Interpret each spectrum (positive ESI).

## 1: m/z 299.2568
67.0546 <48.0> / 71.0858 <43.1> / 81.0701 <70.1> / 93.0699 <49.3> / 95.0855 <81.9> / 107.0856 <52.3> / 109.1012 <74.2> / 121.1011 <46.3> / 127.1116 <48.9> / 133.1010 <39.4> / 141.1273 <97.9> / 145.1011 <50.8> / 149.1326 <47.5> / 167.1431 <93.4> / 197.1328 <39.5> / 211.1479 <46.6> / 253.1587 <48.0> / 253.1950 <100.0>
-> Ion formula C18H35O3+; adduct and structure open. Estimated probability 1.00. Retention time: 256 s.
Structure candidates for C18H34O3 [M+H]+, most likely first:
0.11 FA 18:1+1O, CCCCCCCCC1OC1CCCCCCCC(=O)O
0.89 something else
Peaks:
67.0546 = C5H7+
71.0858 = C5H11+
81.0701 = C6H9+
93.0699 = C7H9+
95.0855 = C7H11+
107.0856 = C8H11+
109.1012 = C8H13+
121.1011 = C9H13+
127.1116 = C8H15O+
133.1010 = C10H13+
141.1273 = C9H17O+
145.1011 = C11H13+
149.1326 = C11H17+
167.1431 = C11H19O+

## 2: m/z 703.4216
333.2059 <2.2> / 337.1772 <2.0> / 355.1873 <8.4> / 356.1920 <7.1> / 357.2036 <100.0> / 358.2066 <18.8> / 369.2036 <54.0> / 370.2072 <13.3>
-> Unassigned. Retention time: 268 s.

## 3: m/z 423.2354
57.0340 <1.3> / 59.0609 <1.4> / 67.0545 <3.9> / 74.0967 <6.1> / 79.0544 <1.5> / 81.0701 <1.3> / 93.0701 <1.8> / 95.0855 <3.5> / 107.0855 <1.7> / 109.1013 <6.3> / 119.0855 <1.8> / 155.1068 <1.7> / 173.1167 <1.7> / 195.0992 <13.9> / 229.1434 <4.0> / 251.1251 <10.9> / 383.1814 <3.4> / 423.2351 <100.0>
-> Ion C21H36NaO7+, likely [M+Na]+ of C21H36O7; structure open. Estimated probability 0.80. Retention time: 279 s.
Peaks:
57.0340 = C3H5O+
67.0545 = C5H7+
79.0544 = C6H7+
81.0701 = C6H9+
93.0701 = C7H9+
95.0855 = C7H11+
107.0855 = C8H11+
109.1013 = C8H13+
119.0855 = C9H11+
155.1068 = C9H15O2+
173.1167 = C9H17O3+
195.0992 = C9H16NaO3+
229.1434 = C12H21O4+
251.1251 = C12H20NaO4+
423.2351 = C21H36NaO7+ (precursor)

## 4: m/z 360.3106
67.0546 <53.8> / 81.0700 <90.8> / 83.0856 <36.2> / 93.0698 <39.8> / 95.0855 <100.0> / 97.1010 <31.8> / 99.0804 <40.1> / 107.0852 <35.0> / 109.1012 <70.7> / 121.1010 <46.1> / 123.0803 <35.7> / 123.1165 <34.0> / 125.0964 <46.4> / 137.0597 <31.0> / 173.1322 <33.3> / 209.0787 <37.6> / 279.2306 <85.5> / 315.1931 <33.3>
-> Ion C20H42NO4+, likely [M+NH4]+ of C20H38O4; structure open. Estimated probability 0.82. Retention time: 269 s.
Peaks:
67.0546 = C5H7+
81.0700 = C6H9+
83.0856 = C6H11+
93.0698 = C7H9+
95.0855 = C7H11+
97.1010 = C7H13+
99.0804 = C6H11O+
107.0852 = C8H11+
109.1012 = C8H13+
121.1010 = C9H13+
123.0803 = C8H11O+
123.1165 = C9H15+
125.0964 = C8H13O+
173.1322 = C13H17+
279.2306 = C18H31O2+

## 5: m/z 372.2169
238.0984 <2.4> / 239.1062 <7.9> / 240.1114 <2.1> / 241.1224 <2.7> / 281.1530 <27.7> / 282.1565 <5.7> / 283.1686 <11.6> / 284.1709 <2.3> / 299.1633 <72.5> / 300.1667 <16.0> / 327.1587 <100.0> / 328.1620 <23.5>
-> Ion formula probably C22H30NO4+. Estimated probability 0.66. Retention time: 280 s.
Peaks:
239.1062 = C16H15O2+
281.1530 = C19H21O2+
283.1686 = C19H23O2+
299.1633 = C19H23O3+
327.1587 = C20H23O4+

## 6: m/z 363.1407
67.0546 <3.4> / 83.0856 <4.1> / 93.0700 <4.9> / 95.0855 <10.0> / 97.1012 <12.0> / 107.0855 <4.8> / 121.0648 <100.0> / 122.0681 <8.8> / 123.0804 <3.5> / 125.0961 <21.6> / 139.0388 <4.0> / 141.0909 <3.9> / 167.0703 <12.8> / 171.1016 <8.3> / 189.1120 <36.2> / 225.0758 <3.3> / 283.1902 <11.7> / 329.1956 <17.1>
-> Low-mass fragments fit 125.0961 C8H13O+, 121.0648 C8H9O+, 97.1012 C7H13+, 95.0855 C7H11+. Retention time: 250 s.

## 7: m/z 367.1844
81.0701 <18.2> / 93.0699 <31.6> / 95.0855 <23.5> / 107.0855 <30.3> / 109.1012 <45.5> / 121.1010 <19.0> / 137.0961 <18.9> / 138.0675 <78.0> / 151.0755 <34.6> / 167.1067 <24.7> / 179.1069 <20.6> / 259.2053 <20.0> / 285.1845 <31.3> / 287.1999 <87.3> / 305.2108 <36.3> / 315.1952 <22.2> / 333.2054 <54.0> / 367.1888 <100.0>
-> Low-mass fragments fit 137.0961 C9H13O+, 121.1010 C9H13+, 109.1012 C8H13+, 107.0855 C8H11+, 95.0855 C7H11+, 93.0699 C7H9+, 81.0701 C6H9+. Retention time: 285 s.

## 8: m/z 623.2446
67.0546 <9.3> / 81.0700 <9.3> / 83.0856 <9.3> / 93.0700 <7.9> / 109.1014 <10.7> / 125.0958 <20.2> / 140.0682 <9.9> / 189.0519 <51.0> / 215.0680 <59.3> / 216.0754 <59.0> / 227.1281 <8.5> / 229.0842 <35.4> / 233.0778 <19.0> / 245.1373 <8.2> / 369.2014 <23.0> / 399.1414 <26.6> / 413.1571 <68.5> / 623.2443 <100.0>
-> Ion formula probably C32H40NaO11+. Estimated probability 0.59. Retention time: 267 s.
Peaks:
67.0546 = C5H7+
81.0700 = C6H9+
83.0856 = C6H11+
93.0700 = C7H9+
109.1014 = C8H13+
125.0958 = C8H13O+
189.0519 = C9H10NaO3+
215.0680 = C11H12NaO3+
216.0754 = C11H13NaO3+•
227.1281 = C12H19O4+
229.0842 = C12H14NaO3+
233.0778 = C11H14NaO4+
245.1373 = C12H21O5+
399.1414 = C20H24NaO7+
623.2443 = C32H40NaO11+ (precursor)

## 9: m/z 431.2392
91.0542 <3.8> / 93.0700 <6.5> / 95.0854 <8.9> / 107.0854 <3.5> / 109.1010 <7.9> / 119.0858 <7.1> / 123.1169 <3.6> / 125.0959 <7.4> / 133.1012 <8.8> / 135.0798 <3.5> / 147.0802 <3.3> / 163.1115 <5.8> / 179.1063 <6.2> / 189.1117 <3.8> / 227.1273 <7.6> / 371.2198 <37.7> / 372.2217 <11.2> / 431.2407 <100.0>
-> Ion formula probably C23H36NaO6+. Estimated probability 0.68. Retention time: 260 s.
Peaks:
91.0542 = C7H7+
93.0700 = C7H9+
95.0854 = C7H11+
107.0854 = C8H11+
109.1010 = C8H13+
119.0858 = C9H11+
123.1169 = C9H15+
125.0959 = C8H13O+
133.1012 = C10H13+
135.0798 = C9H11O+
147.0802 = C10H11O+
163.1115 = C11H15O+
179.1063 = C11H15O2+
189.1117 = C9H17O4+
227.1273 = C12H19O4+
371.2198 = C21H32NaO4+
431.2407 = C23H36NaO6+ (precursor)

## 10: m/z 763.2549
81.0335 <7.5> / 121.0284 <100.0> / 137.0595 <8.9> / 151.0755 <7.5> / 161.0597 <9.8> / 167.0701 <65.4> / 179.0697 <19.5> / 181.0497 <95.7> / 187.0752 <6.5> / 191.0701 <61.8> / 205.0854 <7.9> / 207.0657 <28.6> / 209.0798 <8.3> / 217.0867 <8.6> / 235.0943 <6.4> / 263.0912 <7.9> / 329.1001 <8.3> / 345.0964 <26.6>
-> Low-mass fragments fit 81.0335 C5H5O+. Retention time: 259 s.

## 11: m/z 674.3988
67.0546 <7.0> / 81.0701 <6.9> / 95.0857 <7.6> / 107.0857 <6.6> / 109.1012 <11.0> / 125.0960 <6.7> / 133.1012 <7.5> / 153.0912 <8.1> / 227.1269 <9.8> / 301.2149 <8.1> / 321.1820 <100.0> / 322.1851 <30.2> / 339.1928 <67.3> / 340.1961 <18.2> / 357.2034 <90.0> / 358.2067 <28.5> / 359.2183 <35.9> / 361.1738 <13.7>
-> Low-mass fragments fit 133.1012 C10H13+, 109.1012 C8H13+, 107.0857 C8H11+, 95.0857 C7H11+, 81.0701 C6H9+, 67.0546 C5H7+. Retention time: 301 s.

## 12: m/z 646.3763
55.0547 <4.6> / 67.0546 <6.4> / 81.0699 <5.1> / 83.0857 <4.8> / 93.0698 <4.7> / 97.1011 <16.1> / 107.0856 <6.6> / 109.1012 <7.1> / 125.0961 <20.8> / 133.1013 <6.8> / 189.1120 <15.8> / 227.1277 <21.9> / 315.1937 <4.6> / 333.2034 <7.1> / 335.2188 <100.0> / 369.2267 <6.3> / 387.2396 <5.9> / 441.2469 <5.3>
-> Low-mass fragments fit 133.1013 C10H13+, 125.0961 C8H13O+, 109.1012 C8H13+, 107.0856 C8H11+, 97.1011 C7H13+, 81.0699 C6H9+, 67.0546 C5H7+. Formula candidates: C30H57NNaO12+, score 0.17. Retention time: 292 s.

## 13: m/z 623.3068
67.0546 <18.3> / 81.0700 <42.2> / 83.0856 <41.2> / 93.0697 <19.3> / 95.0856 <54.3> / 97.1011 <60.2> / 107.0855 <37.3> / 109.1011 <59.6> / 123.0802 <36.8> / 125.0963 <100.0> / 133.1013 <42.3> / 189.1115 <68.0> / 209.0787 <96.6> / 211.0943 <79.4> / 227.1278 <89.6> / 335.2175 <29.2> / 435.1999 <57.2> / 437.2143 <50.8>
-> Ion formula probably C30H48NaO12+. Estimated probability 0.58. Retention time: 287 s.
Peaks:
67.0546 = C5H7+
81.0700 = C6H9+
83.0856 = C6H11+
93.0697 = C7H9+
95.0856 = C7H11+
97.1011 = C7H13+
107.0855 = C8H11+
109.1011 = C8H13+
123.0802 = C8H11O+
125.0963 = C8H13O+
133.1013 = C10H13+
189.1115 = C9H17O4+
209.0787 = C9H14NaO4+
211.0943 = C9H16NaO4+
227.1278 = C12H19O4+
335.2175 = C18H32NaO4+
437.2143 = C21H34NaO8+

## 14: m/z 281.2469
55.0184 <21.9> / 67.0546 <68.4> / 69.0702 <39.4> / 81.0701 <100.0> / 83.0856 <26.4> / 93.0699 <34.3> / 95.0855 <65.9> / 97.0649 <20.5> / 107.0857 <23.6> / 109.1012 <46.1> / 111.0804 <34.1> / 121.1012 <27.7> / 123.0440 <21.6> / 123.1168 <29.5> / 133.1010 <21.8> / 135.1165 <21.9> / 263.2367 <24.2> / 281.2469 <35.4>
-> Tentatively the lipid FA 18:1;O (C18H34O3, [M+H-H2O]+). Estimated probability 0.55. Retention time: 249 s.
Peaks:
55.0184 = C3H3O+
67.0546 = C5H7+
69.0702 = C5H9+
81.0701 = C6H9+
83.0856 = C6H11+
93.0699 = C7H9+
95.0855 = C7H11+
97.0649 = C6H9O+
107.0857 = C8H11+
109.1012 = C8H13+
111.0804 = C7H11O+
121.1012 = C9H13+
123.1168 = C9H15+
133.1010 = C10H13+
135.1165 = C10H15+
263.2367 = C18H31O+
281.2469 = C18H33O2+ (precursor)

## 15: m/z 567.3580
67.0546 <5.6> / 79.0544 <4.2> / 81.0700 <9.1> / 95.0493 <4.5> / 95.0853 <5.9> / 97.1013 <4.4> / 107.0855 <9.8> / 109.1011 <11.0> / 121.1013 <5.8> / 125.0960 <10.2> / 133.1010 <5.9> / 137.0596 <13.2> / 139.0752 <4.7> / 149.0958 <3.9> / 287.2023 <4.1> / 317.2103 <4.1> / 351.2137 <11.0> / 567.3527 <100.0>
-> Low-mass fragments fit 133.1010 C10H13+, 121.1013 C9H13+, 109.1011 C8H13+, 107.0855 C8H11+, 97.1013 C7H13+, 95.0853 C7H11+, 95.0493 C6H7O+, 81.0700 C6H9+, 79.0544 C6H7+, 67.0546 C5H7+. Retention time: 280 s.

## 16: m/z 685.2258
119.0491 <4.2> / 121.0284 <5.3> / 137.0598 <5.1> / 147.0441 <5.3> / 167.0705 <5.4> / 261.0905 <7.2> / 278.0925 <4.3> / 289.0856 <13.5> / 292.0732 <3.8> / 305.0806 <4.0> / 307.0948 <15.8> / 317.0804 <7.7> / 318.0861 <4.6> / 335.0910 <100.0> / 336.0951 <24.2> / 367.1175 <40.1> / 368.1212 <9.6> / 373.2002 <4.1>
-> Formula candidates: C38H37O12+, score 0.57; C31H42O15P+, score 0.10. The first would be C38H36O12 as [M+H]+. Assuming C38H37O12+: peaks explained: 373.2002 C22H29O5+, 367.1175 C21H19O6+, 335.0910 C20H15O5+, 317.0804 C20H13O4+, 307.0948 C19H15O4+, 289.0856 C19H13O3+, 261.0905 C18H13O2+, 167.0705 C9H11O3+, 147.0441 C9H7O2+, 121.0284 C7H5O2+, 119.0491 C8H7O+. Retention time: 258 s.

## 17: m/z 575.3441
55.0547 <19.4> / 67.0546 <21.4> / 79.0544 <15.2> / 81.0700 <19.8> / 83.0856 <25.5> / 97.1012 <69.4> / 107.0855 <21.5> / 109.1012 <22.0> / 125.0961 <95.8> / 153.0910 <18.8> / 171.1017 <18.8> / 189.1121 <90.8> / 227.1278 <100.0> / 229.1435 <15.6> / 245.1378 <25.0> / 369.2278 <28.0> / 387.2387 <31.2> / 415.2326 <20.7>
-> Ion formula probably C29H51O11+. Retention time: 287 s.
Peaks:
55.0547 = C4H7+
67.0546 = C5H7+
79.0544 = C6H7+
81.0700 = C6H9+
83.0856 = C6H11+
97.1012 = C7H13+
107.0855 = C8H11+
109.1012 = C8H13+
125.0961 = C8H13O+
153.0910 = C9H13O2+
171.1017 = C9H15O3+
189.1121 = C9H17O4+
227.1278 = C12H19O4+
229.1435 = C12H21O4+
245.1378 = C12H21O5+
369.2278 = C20H33O6+
387.2387 = C20H35O7+
415.2326 = C21H35O8+

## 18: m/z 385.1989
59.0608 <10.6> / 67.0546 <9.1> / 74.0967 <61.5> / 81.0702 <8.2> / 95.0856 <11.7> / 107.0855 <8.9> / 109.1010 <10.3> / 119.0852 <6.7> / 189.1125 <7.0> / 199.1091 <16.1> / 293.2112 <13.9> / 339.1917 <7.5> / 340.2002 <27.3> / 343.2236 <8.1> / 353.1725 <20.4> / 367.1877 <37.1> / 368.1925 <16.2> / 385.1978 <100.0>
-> Losses from the precursor: H2O to 367.1877, CH4O to 353.1725. Low-mass fragments fit 119.0852 C9H11+, 109.1010 C8H13+, 107.0855 C8H11+, 95.0856 C7H11+, 81.0702 C6H9+, 74.0967 C4H12N+, 67.0546 C5H7+, 59.0608 C2H7N2+. Retention time: 289 s.

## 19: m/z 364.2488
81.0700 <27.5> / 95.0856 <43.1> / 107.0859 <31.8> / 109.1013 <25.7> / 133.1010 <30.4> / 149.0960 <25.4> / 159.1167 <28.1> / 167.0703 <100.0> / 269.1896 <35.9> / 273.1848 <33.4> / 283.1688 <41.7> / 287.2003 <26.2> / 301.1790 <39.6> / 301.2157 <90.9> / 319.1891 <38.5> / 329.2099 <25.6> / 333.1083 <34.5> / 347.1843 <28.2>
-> Ion formula probably C21H34NO4+. Estimated probability 0.79. Retention time: 263 s.
Peaks:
81.0700 = C6H9+
95.0856 = C7H11+
107.0859 = C8H11+
109.1013 = C8H13+
133.1010 = C10H13+
149.0960 = C10H13O+
159.1167 = C12H15+
167.0703 = C9H11O3+
269.1896 = C19H25O+
273.1848 = C18H25O2+
283.1688 = C19H23O2+
287.2003 = C19H27O2+
301.1790 = C19H25O3+
301.2157 = C20H29O2+
319.1891 = C19H27O4+
329.2099 = C21H29O3+

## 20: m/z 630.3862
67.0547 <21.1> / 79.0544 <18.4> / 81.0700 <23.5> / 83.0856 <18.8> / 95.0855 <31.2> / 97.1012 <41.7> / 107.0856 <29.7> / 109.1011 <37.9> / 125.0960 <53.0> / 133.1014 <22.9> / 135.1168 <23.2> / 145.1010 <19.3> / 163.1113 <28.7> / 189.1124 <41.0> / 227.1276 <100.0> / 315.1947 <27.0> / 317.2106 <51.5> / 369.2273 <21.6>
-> Ion formula probably C32H56NO11+. This scan alone may not settle the call. Estimated probability 0.74. Retention time: 300 s.
Peaks:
67.0547 = C5H7+
79.0544 = C6H7+
81.0700 = C6H9+
83.0856 = C6H11+
95.0855 = C7H11+
97.1012 = C7H13+
107.0856 = C8H11+
109.1011 = C8H13+
125.0960 = C8H13O+
133.1014 = C10H13+
135.1168 = C10H15+
145.1010 = C11H13+
163.1113 = C11H15O+
189.1124 = C9H17O4+
227.1276 = C12H19O4+
315.1947 = C20H27O3+
317.2106 = C20H29O3+
369.2273 = C20H33O6+

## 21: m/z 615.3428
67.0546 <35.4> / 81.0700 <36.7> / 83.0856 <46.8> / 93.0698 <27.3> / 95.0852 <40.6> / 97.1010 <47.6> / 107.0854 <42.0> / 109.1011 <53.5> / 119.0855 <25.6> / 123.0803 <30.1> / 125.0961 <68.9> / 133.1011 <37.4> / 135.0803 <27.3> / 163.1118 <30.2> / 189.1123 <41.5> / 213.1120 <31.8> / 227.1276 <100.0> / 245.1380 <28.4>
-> Low-mass fragments fit 163.1118 C11H15O+, 133.1011 C10H13+, 125.0961 C8H13O+, 119.0855 C9H11+, 109.1011 C8H13+, 107.0854 C8H11+, 97.1010 C7H13+, 95.0852 C7H11+, 93.0698 C7H9+, 83.0856 C6H11+, 81.0700 C6H9+, 67.0546 C5H7+. Formula candidates: C35H52O7P+, score 0.30. Retention time: 295 s.

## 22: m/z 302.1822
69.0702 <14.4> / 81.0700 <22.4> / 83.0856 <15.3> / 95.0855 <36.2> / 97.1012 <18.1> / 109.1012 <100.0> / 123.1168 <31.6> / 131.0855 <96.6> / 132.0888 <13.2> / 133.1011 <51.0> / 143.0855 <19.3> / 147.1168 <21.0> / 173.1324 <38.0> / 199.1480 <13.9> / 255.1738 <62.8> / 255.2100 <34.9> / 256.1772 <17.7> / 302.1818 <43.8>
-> Ion formula probably C19H25O3+. What was isolated is the M+1 isotope of that ion. Estimated probability 0.75. Retention time: 285 s.

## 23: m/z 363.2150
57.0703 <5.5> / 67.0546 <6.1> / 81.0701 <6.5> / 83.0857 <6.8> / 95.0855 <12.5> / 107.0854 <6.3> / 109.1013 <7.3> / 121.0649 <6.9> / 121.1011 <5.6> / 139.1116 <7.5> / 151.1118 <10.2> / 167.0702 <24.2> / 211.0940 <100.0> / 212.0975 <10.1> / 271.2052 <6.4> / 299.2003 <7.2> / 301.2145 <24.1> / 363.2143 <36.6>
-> Ion formula probably C21H31O5+. The call may need more than this one scan. Much of the strong signal is not assigned to this ion. Retention time: 276 s.

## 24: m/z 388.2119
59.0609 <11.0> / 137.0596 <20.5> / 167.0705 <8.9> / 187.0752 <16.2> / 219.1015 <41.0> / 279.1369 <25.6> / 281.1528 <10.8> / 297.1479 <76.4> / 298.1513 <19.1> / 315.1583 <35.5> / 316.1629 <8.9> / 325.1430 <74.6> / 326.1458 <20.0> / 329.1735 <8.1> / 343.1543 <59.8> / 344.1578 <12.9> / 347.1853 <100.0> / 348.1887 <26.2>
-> Ion formula probably C22H30NO5+. Estimated probability 0.81. Retention time: 252 s.
Peaks:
167.0705 = C9H11O3+
187.0752 = C12H11O2+
219.1015 = C13H15O3+
279.1369 = C19H19O2+
281.1528 = C19H21O2+
297.1479 = C19H21O3+
315.1583 = C19H23O4+
325.1430 = C20H21O4+
329.1735 = C20H25O4+
343.1543 = C20H23O5+
347.1853 = C20H27O5+

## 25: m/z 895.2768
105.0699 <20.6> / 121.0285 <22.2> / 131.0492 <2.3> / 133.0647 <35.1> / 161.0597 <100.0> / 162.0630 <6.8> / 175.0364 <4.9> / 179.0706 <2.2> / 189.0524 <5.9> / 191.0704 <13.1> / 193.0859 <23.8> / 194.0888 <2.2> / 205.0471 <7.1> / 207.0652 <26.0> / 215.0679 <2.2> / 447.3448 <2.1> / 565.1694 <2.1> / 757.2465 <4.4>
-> Ion C46H48NaO17+, likely [M+Na]+ of C46H48O17; structure open. Estimated probability 0.86. Retention time: 270 s.
Peaks:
105.0699 = C8H9+
121.0285 = C7H5O2+
133.0647 = C9H9O+
161.0597 = C10H9O2+
175.0364 = C8H8NaO3+
189.0524 = C9H10NaO3+
191.0704 = C11H11O3+
193.0859 = C11H13O3+
205.0471 = C9H10NaO4+
207.0652 = C11H11O4+

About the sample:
Organism: Mus musculus
MS platform: Q Exactive
Study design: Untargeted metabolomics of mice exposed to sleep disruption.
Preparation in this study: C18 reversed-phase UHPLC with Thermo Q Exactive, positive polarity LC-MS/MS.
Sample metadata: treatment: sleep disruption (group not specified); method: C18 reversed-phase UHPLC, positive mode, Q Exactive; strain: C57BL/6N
Project: ONR MouseStudy
Repository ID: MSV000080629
